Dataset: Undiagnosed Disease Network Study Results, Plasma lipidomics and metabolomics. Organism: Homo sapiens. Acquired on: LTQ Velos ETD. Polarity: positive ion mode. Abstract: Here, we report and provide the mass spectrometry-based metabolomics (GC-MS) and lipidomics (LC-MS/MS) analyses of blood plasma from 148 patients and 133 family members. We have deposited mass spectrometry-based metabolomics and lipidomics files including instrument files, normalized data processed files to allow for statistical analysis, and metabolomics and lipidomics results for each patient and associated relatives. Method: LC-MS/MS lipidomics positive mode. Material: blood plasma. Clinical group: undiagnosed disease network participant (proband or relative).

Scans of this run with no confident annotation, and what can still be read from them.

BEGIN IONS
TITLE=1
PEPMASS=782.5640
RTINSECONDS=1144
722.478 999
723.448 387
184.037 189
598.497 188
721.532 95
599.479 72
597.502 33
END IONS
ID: Ion formula probably C44H81NO8P+. This scan alone may not settle the call. Much of the strong signal is not assigned to this ion.

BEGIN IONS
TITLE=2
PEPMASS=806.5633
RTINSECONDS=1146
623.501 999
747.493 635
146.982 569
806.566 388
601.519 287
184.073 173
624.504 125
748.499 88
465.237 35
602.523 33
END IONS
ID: Ion formula probably C44H82NNaO8P+. Class: Glycerophospholipids.
Fragment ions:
  146.982 C2H5NaO4P+
  601.519 C39H69O4+
  747.493 C41H73NaO8P+ (C3H9N lost)
  806.566 C44H82NNaO8P+ precursor

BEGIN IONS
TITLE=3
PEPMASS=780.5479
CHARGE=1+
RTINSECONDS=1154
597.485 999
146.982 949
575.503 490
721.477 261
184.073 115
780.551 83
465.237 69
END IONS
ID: C42H80NNaO8P+; most likely C42H80NO8P as [M+Na]+. No structure assigned. Class: Glycerophospholipids.
Fragment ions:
  146.982 C2H5NaO4P+
  465.237 C23H39NaO6P+
  575.503 C37H67O4+
  721.477 C39H71NaO8P+ (C3H9N lost)
  780.551 C42H80NNaO8P+ precursor

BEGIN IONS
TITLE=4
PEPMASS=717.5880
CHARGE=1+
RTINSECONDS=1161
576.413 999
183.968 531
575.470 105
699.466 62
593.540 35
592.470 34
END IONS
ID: Ion formula probably C40H82N2O6P+. This scan alone may not settle the call. Much of the strong signal is not assigned to this ion.

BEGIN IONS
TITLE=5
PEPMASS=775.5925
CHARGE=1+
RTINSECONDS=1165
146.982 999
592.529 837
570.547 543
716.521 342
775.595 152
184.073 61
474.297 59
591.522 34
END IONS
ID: Ion formula probably C42H84N2O8P+. This scan alone may not settle the call.
Fragment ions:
  184.073 C5H15NO4P+
  474.297 C24H45NO6P+
  592.529 C37H70NO4+
  716.521 C39H75NO8P+ (C3H9N lost)
  775.595 C42H84N2O8P+ precursor

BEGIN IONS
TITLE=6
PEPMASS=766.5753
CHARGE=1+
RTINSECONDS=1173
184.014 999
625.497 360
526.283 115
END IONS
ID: Ion formula probably C44H81NO7P+. This scan alone may not settle the call.

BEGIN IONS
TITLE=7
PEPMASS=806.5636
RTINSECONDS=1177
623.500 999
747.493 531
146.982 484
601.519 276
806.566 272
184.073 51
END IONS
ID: Likely the lipid PC 36:3 (C44H82NO8P, [M+Na]+).
Fragment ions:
  146.982 C2H5NaO4P+
  601.519 C39H69O4+
  747.493 C41H73NaO8P+ (C3H9N lost)
  806.566 C44H82NNaO8P+ precursor

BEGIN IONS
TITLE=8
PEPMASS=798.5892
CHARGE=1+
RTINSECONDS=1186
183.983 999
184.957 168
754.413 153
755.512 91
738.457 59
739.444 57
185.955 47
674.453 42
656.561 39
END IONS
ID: Ion formula probably C45H83NO8P+. The selected precursor is its M+2 isotope peak.

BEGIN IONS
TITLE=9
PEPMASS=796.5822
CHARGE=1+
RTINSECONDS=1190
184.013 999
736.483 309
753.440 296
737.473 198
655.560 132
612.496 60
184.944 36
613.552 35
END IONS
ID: Ion formula probably C45H83NO8P+. Class: Glycerophospholipids.

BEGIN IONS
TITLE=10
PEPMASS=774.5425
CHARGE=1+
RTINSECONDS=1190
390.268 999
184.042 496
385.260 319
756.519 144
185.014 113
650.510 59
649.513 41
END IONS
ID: Ion formula probably C45H77NO7P+. Class: Glycerophospholipids. This scan alone may not settle the call.
Fragment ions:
  385.260 C24H35NO3+•

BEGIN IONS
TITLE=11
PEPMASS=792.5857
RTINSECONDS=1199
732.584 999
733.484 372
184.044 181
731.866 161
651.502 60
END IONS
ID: Ion formula probably C46H83NO7P+. This scan alone may not settle the call.

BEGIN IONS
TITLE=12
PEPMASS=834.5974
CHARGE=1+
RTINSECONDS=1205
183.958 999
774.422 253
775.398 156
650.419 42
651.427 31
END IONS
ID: The ion is C48H85NO8P+. This scan alone may not settle the call. Much of the strong signal is not assigned to this ion.

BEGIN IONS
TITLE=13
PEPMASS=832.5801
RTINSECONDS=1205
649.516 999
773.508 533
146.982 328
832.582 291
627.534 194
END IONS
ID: A weak lead: PC 38:4, C46H84NO8P, [M+Na]+.
Fragment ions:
  146.982 C2H5NaO4P+
  627.534 C41H71O4+
  773.508 C43H75NaO8P+ (C3H9N lost)
  832.582 C46H84NNaO8P+ precursor

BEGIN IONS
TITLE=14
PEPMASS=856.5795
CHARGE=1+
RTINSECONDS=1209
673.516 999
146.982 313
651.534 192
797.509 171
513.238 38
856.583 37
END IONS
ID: A weak lead: PC 40:6, C48H84NO8P, [M+Na]+.
Fragment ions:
  146.982 C2H5NaO4P+
  651.534 C43H71O4+
  797.509 C45H75NaO8P+ (C3H9N lost)
  856.583 C48H84NNaO8P+ precursor

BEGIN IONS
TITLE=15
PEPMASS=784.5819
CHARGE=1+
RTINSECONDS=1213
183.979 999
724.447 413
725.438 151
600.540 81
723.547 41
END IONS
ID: Likely the lipid PC 36:3 (C44H82NO8P, [M+H]+).

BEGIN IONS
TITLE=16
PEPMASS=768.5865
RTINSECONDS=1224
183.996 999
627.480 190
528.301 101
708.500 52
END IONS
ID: Ion formula probably C44H83NO7P+. This scan alone may not settle the call.

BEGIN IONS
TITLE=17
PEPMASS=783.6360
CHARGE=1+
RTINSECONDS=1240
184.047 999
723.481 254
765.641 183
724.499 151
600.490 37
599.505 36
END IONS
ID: The ion is C45H88N2O6P+. This scan alone may not settle the call.

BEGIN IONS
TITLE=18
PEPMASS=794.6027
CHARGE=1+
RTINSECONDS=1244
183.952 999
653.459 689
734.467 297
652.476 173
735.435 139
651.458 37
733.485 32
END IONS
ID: Ion formula probably C46H85NO7P+. This scan alone may not settle the call. Much of the strong signal is not assigned to this ion.

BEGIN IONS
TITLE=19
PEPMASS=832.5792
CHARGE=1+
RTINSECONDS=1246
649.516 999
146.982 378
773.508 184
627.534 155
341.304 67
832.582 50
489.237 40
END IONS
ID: A weak lead: PC 38:4, C46H84NO8P, [M+Na]+.
Fragment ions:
  146.982 C2H5NaO4P+
  341.304 C21H41O3+
  489.237 C25H39NaO6P+
  627.534 C41H71O4+
  773.508 C43H75NaO8P+ (C3H9N lost)
  832.582 C46H84NNaO8P+ precursor

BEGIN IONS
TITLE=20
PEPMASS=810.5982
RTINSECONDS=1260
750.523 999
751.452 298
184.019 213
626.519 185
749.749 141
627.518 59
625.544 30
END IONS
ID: Ion formula probably C46H85NO8P+. This scan alone may not settle the call.

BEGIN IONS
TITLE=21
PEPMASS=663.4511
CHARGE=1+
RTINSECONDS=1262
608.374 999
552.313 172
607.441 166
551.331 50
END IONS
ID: The ion is C42H64O4P+. This scan alone may not settle the call. Much of the strong signal is not assigned to this ion.

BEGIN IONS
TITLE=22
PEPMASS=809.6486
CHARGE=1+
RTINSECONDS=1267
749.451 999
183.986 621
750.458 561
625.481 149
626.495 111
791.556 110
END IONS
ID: Ion formula probably C47H90N2O6P+. This scan alone may not settle the call. Much of the strong signal is not assigned to this ion.

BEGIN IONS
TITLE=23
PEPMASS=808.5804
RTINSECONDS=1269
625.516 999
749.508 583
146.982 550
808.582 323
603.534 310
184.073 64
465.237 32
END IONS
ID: Ion formula probably C44H84NNaO8P+. Class: Glycerophospholipids.
Fragment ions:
  146.982 C2H5NaO4P+
  603.534 C39H71O4+
  749.508 C41H75NaO8P+ (C3H9N lost)
  808.582 C44H84NNaO8P+ precursor

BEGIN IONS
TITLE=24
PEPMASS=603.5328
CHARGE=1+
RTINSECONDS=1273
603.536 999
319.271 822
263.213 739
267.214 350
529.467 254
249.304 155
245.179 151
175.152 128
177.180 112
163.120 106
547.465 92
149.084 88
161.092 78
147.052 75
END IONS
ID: Ion formula probably C39H71O4+. This scan alone may not settle the call. Much of the strong signal is not assigned to this ion.

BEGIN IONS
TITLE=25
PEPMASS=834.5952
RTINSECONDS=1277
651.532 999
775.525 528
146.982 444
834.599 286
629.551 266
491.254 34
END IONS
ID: Ion formula probably C46H86NNaO8P+.
Fragment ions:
  146.982 C2H5NaO4P+
  629.551 C41H73O4+
  775.525 C43H77NaO8P+ (C3H9N lost)
  834.599 C46H86NNaO8P+ precursor

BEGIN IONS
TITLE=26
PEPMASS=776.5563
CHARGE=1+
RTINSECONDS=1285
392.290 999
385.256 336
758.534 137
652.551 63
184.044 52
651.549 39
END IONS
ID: Ion formula probably C45H79NO7P+.

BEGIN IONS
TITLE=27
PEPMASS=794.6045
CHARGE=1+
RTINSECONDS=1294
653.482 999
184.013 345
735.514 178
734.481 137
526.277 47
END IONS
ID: Ion formula probably C46H85NO7P+. This scan alone may not settle the call.

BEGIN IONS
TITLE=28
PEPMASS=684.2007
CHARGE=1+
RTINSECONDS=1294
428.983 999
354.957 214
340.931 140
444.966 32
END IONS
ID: Likely siloxane background ion. This scan alone may not settle the call.

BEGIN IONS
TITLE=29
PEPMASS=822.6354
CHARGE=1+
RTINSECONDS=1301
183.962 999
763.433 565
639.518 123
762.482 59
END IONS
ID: Ion formula probably C48H89NO7P+. This scan alone may not settle the call. Much of the strong signal is not assigned to this ion.
